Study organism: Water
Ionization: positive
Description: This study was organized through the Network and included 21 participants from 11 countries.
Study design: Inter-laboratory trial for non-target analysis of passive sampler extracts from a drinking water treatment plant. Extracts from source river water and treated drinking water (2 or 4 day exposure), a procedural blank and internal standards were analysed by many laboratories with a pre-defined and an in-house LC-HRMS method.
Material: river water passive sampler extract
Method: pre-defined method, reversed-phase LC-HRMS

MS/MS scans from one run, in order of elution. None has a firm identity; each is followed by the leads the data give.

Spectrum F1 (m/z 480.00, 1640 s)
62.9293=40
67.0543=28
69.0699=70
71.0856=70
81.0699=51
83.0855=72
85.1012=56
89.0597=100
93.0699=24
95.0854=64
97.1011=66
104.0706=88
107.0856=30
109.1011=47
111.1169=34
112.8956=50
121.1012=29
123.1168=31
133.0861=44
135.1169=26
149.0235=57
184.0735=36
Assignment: Reads as inorganic or metal-containing ion. This scan alone may not settle the call. Estimated probability 0.78.

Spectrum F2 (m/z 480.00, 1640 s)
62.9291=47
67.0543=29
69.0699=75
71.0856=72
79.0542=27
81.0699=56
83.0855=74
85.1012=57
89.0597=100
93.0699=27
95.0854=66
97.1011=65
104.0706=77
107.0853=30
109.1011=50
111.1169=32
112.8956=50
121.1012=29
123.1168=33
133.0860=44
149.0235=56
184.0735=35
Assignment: Reads as inorganic or metal-containing ion. This scan alone may not settle the call. Estimated probability 0.78.

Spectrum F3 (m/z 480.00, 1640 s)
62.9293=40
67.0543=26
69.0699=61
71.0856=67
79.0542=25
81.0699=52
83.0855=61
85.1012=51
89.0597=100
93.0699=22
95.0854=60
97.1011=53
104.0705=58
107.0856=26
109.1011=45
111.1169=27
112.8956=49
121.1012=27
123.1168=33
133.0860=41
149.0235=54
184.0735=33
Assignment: Reads as inorganic or metal-containing ion. This scan alone may not settle the call. Estimated probability 0.78.
